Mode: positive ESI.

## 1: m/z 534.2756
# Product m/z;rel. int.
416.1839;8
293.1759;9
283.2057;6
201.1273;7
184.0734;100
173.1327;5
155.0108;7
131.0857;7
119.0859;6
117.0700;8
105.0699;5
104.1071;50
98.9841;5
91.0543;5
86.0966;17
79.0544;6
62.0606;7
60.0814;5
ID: Fragments with one fitting formula: 173.1327 C13H17+, 131.0857 C10H11+, 119.0859 C9H11+, 117.0700 C9H9+, 105.0699 C8H9+, 104.1071 C5H14NO+, 91.0543 C7H7+, 86.0966 C5H12N+, 79.0544 C6H7+, 62.0606 C2H8NO+, 60.0814 C3H10N+. Commonly read as 104.1071 (choline), though other structures fit. Ranked ion formulas (unconfirmed): C25H46NO7P2+ (score 0.21, explains 100%). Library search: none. Eluted at 575 s.

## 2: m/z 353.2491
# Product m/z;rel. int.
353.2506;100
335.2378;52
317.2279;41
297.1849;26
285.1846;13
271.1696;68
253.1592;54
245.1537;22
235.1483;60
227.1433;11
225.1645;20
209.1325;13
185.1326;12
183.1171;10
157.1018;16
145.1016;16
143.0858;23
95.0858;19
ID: Losses from the precursor: H2O to 335.2378, 2 H2O to 317.2279. Ranked ion formulas (unconfirmed): C24H33O2+ (score 0.89, explains 100%). If C24H33O2+: fragments: 335.2378 C24H31O+, 317.2279 C24H29+, 297.1849 C20H25O2+, 285.1846 C19H25O2+, 271.1696 C18H23O2+, 253.1592 C18H21O+, 245.1537 C16H21O2+, 235.1483 C18H19+, 227.1433 C16H19O+, 225.1645 C17H21+, 209.1325 C16H17+, 185.1326 C14H17+, 183.1171 C14H15+, 157.1018 C12H13+, 145.1016 C11H13+, 143.0858 C11H11+, 95.0858 C7H11+. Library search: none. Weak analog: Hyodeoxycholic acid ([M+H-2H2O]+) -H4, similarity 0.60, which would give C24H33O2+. Eluted at 576 s.

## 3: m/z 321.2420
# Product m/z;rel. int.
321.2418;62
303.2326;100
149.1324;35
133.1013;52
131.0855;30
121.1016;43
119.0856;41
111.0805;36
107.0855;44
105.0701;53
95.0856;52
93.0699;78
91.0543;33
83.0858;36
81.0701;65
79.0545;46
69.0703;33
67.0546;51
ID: Best ion formula, uncertain: C18H34NaO3+. Another ion of the same compound would help confirm this. Confidence 0.80. Eluted at 694 s.
Peaks:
  321.2418: precursor
  149.1324: C11H17+ (C7H17NaO3 lost)
  133.1013: C10H13+ (C8H21NaO3 lost)
  131.0855: C10H11+ (C8H23NaO3 lost)
  121.1016: C9H13+
  119.0856: C9H11+
  111.0805: C7H11O+
  107.0855: C8H11+
  105.0701: C8H9+
  95.0856: C7H11+
  93.0699: C7H9+
  91.0543: C7H7+
  83.0858: C6H11+
  81.0701: C6H9+
  79.0545: C6H7+
  69.0703: C5H9+
  67.0546: C5H7+

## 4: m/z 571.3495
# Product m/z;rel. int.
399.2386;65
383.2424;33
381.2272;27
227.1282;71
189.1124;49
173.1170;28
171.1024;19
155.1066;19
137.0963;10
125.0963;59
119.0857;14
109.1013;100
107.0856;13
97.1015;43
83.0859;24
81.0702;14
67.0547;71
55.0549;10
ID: Best ion formula, uncertain: C30H51O10+. Eluted at 701 s.
Peaks:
  399.2386: C21H35O7+ (C9H16O3 lost)
  383.2424: C21H35O6+ (C9H16O4 lost)
  381.2272: C21H33O6+ (C9H18O4 lost)
  227.1282: C12H19O4+
  189.1124: C9H17O4+
  173.1170: C9H17O3+
  171.1024: C9H15O3+
  155.1066: C9H15O2+
  137.0963: C9H13O+
  125.0963: C8H13O+
  119.0857: C9H11+
  109.1013: C8H13+
  107.0856: C8H11+
  97.1015: C7H13+
  83.0859: C6H11+
  81.0702: C6H9+
  67.0547: C5H7+
  55.0549: C4H7+

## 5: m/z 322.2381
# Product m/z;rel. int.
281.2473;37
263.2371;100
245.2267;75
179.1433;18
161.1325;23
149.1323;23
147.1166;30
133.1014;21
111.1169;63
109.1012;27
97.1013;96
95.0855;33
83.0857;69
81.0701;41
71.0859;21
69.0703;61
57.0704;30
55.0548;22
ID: Ranked ion formulas (unconfirmed): C19H32NO3+ (score 0.89, explains 95%). If right, neutral C19H31NO3, [M+H]+. If C19H32NO3+: fragment formulas: 263.2371 C18H31O+, 245.2267 C18H29+, 179.1433 C12H19O+, 161.1325 C12H17+, 149.1323 C11H17+, 147.1166 C11H15+, 133.1014 C10H13+, 111.1169 C8H15+, 109.1012 C8H13+, 97.1013 C7H13+, 95.0855 C7H11+, 83.0857 C6H11+, 81.0701 C6H9+, 71.0859 C5H11+, 69.0703 C5H9+, 57.0704 C4H9+, 55.0548 C4H7+. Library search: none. Eluted at 711 s.

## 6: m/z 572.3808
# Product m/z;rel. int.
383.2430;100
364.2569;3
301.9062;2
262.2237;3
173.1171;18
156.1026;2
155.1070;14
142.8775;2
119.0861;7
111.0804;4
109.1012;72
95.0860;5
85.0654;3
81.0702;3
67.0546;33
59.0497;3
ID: Best ion formula, uncertain: C30H54NO9+. Eluted at 722 s.
Peaks:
  383.2430: C21H35O6+ (C9H19NO3 lost)
  173.1171: C9H17O3+
  155.1070: C9H15O2+
  119.0861: C9H11+
  111.0804: C7H11O+
  109.1012: C8H13+
  95.0860: C7H11+
  67.0546: C5H7+

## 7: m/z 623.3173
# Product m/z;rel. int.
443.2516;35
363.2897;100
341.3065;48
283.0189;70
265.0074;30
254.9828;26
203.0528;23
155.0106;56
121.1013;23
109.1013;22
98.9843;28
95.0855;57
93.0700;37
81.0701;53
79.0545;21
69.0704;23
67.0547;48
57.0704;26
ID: Tentatively the lipid LPI 18:0 (C27H53O12P, [M+Na]+). Another ion of the same compound would help confirm this. Confidence 0.68. Eluted at 861 s.
Peaks:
  363.2897: C23H39O3+
  341.3065: C21H41O3+
  283.0189: C6H13NaO9P+
  265.0074: C6H11NaO8P+
  203.0528: C6H12NaO6+
  121.1013: C9H13+
  109.1013: C8H13+
  95.0855: C7H11+
  93.0700: C7H9+
  81.0701: C6H9+
  79.0545: C6H7+
  69.0704: C5H9+
  67.0547: C5H7+
  57.0704: C4H9+

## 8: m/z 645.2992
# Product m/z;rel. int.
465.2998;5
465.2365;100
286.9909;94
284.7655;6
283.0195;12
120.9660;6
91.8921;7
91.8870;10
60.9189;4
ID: Tentatively the lipid LPI 20:3 (C29H51O12P, [M+Na]+). Another ion of the same compound would help confirm this. Confidence 0.66. Eluted at 861 s.
Peaks:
  465.2365: C23H39NaO6P+ (C6H12O6 lost)
  283.0195: C6H13NaO9P+

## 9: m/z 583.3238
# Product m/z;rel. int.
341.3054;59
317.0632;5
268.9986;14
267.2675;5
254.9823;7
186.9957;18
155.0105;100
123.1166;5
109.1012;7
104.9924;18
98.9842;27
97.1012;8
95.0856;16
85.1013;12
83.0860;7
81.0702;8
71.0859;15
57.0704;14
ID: Likely the lipid LPI 18:0 (C27H53O12P, [M+H-H2O]+). Confidence 0.79. Eluted at 861 s.
Peaks:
  341.3054: C21H41O3+
  317.0632: C9H18O10P+
  267.2675: C18H35O+
  155.0105: C3H8O5P+
  123.1166: C9H15+
  109.1012: C8H13+
  98.9842: H4O4P+
  97.1012: C7H13+
  95.0856: C7H11+
  85.1013: C6H13+
  83.0860: C6H11+
  81.0702: C6H9+
  71.0859: C5H11+
  57.0704: C4H9+

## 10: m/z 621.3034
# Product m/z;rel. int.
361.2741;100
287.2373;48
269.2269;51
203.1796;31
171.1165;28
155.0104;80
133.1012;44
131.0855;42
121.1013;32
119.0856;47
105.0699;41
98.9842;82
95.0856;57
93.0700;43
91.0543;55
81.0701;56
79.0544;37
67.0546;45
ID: Tentatively the lipid LPI 20:4 (C29H49O12P, [M+H]+). Confidence 0.64. Eluted at 863 s.
Peaks:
  361.2741: C23H37O3+
  287.2373: C20H31O+
  269.2269: C20H29+
  203.1796: C15H23+
  171.1165: C13H15+
  155.0104: C3H8O5P+
  133.1012: C10H13+
  131.0855: C10H11+
  121.1013: C9H13+
  119.0856: C9H11+
  105.0699: C8H9+
  98.9842: H4O4P+
  95.0856: C7H11+
  93.0700: C7H9+
  91.0543: C7H7+
  81.0701: C6H9+
  79.0544: C6H7+
  67.0546: C5H7+

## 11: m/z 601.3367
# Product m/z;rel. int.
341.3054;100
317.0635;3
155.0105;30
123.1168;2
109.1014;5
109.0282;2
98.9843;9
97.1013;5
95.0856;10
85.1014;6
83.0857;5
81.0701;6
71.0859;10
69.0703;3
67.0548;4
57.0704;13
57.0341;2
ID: Likely the lipid LPI 18:0 (C27H53O12P, [M+H]+). Confidence 0.73. Eluted at 865 s.
Peaks:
  341.3054: C21H41O3+
  155.0105: C3H8O5P+
  109.1014: C8H13+
  98.9843: H4O4P+
  97.1013: C7H13+
  95.0856: C7H11+
  85.1014: C6H13+
  83.0857: C6H11+
  81.0701: C6H9+
  71.0859: C5H11+
  57.0704: C4H9+

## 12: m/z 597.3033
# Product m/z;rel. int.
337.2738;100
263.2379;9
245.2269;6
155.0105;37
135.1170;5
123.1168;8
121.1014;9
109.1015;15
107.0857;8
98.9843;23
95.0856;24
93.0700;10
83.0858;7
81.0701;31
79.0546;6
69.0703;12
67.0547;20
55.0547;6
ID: Tentatively the lipid LPI 18:2 (C27H49O12P, [M+H]+). Confidence 0.64. Eluted at 866 s.
Peaks:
  337.2738: C21H37O3+
  263.2379: C18H31O+
  245.2269: C18H29+
  155.0105: C3H8O5P+
  135.1170: C10H15+
  123.1168: C9H15+
  121.1014: C9H13+
  109.1015: C8H13+
  107.0857: C8H11+
  98.9843: H4O4P+
  95.0856: C7H11+
  93.0700: C7H9+
  83.0858: C6H11+
  81.0701: C6H9+
  79.0546: C6H7+
  69.0703: C5H9+
  67.0547: C5H7+
  55.0547: C4H7+

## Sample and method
Source: Bacteroides thetaiotaomicron
Acquired on: Q Exactive
Strain: VPI-5482
Extract: C18 SPE, methanol-water (1:1)
Treatment: Beef extract
Time: 0 h
Medium: PSB
Method: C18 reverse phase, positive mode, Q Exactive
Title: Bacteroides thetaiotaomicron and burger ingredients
